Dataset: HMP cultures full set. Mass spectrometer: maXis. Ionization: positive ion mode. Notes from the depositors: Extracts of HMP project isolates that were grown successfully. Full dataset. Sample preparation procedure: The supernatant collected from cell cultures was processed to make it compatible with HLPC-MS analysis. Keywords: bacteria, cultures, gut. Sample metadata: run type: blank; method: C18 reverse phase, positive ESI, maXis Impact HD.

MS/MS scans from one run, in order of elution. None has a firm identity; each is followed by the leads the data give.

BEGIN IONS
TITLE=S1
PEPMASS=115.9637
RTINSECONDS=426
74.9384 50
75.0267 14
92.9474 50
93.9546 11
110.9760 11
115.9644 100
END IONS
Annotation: Reads as inorganic or metal-containing ion. A better scan would help confirm this.

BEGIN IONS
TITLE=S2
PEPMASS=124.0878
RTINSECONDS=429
78.0351 2
83.0605 9 C4H7N2+ (loss of C2H3N)
83.9369 3
115.9510 3
124.0864 100 C6H10N3+ (precursor)
END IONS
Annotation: Best ion formula, uncertain: C6H10N3+. A better scan would help confirm this.

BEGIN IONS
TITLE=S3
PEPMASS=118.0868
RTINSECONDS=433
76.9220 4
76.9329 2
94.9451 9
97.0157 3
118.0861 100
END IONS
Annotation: Best ion formula, uncertain: C5H12NO2+.

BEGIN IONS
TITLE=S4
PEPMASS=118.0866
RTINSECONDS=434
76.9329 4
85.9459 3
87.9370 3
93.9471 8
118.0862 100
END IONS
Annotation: Best ion formula, uncertain: C5H12NO2+.

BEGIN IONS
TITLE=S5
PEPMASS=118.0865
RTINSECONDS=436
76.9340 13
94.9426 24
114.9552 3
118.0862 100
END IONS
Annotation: The ion is C5H12NO2+.

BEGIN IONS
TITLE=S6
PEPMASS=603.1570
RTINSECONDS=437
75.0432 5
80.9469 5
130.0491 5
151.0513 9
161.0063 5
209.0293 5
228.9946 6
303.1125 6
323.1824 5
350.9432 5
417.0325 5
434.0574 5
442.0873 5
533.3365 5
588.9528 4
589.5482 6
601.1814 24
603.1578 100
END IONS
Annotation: Fragments with one fitting formula: 130.0491 C5H8NO3+, 75.0432 C3H7O2+.

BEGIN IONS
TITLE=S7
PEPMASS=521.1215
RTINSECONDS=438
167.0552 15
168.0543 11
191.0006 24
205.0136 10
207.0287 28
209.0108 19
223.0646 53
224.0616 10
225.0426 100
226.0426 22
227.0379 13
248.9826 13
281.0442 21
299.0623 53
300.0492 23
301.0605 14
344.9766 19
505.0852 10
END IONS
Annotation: Reads as siloxane background ion.

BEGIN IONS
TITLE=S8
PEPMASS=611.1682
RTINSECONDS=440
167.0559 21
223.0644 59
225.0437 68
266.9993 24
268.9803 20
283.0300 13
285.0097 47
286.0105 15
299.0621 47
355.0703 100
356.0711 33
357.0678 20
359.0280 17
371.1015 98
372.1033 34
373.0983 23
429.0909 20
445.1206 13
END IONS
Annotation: Reads as siloxane background ion.

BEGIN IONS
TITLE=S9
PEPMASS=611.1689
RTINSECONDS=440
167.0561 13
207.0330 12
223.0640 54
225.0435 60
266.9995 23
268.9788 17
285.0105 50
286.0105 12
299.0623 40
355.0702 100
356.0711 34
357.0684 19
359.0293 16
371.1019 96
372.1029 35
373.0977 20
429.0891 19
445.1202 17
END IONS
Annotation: Reads as siloxane background ion.

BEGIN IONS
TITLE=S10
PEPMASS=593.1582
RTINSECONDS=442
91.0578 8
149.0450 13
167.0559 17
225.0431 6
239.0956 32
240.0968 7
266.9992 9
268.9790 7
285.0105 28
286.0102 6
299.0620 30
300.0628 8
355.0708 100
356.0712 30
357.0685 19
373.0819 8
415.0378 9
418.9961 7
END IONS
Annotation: Reads as siloxane background ion.

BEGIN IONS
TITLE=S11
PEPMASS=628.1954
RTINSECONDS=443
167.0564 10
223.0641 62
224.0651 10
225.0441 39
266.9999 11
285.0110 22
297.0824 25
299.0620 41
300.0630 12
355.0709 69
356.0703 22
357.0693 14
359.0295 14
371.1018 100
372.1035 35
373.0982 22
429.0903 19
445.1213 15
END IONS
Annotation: Reads as siloxane background ion.

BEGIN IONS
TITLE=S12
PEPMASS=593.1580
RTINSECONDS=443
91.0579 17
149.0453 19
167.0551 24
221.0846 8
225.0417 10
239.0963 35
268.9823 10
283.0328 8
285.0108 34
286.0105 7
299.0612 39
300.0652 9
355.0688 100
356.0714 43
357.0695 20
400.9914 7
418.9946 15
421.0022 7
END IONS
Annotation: Reads as siloxane background ion.

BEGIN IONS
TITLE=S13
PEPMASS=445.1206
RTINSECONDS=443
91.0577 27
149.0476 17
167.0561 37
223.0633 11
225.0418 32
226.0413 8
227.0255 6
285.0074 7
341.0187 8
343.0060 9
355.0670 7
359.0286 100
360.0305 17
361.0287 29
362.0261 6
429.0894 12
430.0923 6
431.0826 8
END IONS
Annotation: Reads as siloxane background ion.

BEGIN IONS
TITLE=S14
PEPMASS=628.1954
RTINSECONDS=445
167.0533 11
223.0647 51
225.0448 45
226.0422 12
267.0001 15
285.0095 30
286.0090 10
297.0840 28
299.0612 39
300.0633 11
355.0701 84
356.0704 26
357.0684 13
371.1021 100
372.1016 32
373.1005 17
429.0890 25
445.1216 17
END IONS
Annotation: Reads as siloxane background ion. A better scan would help confirm this.

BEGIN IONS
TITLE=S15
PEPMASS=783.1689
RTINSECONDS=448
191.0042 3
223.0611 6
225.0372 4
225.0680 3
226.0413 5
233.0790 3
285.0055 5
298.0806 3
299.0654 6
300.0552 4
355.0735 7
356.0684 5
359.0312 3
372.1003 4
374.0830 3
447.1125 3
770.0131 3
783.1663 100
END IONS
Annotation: Reads as siloxane background ion. A better scan would help confirm this.

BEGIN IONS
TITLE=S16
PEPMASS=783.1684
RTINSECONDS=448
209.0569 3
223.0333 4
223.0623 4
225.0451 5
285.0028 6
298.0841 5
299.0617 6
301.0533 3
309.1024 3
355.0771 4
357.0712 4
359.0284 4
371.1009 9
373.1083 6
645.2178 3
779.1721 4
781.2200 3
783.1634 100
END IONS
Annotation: Reads as siloxane background ion. A better scan would help confirm this.

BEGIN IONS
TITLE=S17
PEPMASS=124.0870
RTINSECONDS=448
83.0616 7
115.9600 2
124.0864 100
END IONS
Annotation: The ion is C6H10N3+. A better scan would help confirm this.

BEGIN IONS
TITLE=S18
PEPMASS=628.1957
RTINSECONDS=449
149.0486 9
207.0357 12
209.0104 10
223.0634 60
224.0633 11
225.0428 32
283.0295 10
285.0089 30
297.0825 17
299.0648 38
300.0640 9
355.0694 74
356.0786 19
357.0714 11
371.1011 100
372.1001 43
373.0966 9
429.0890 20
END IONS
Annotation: Reads as siloxane background ion. A better scan would help confirm this.

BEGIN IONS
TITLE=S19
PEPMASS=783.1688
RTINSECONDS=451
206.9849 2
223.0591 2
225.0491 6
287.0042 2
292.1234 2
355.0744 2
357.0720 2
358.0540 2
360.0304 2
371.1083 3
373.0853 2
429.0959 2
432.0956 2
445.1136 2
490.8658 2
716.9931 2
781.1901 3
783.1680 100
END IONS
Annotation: Reads as siloxane background ion. A better scan would help confirm this.

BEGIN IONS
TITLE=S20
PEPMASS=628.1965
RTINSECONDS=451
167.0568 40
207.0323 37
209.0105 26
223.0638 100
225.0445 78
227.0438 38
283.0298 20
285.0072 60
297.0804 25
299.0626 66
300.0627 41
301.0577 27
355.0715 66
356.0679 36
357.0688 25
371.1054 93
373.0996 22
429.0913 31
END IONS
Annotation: Reads as siloxane background ion. A better scan would help confirm this.

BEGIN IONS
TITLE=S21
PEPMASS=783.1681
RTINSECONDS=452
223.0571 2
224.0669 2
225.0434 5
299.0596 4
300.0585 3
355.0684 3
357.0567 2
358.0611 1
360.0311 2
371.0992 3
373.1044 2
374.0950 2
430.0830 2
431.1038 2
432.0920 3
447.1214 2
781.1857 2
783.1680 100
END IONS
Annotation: Reads as siloxane background ion. A better scan would help confirm this.

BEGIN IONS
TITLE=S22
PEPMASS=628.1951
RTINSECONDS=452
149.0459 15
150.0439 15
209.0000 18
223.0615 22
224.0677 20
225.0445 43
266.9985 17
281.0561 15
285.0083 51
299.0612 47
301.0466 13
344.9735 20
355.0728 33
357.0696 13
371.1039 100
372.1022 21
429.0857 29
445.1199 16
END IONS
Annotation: Reads as siloxane background ion. A better scan would help confirm this.

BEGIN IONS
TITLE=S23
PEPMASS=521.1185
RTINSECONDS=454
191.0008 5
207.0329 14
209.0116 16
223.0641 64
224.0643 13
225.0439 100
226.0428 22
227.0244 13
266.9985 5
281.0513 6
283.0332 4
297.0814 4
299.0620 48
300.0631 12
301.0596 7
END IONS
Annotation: Reads as siloxane background ion.

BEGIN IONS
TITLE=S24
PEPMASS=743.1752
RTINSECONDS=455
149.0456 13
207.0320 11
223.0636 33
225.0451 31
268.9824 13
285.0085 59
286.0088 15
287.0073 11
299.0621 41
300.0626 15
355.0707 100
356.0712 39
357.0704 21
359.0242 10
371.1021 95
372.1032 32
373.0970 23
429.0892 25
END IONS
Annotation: Reads as siloxane background ion.

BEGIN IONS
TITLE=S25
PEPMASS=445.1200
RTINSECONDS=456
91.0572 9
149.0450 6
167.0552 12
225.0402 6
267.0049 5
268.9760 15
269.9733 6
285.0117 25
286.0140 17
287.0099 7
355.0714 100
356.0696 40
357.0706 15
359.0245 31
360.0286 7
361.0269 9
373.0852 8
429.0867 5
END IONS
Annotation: Reads as siloxane background ion. A better scan would help confirm this.
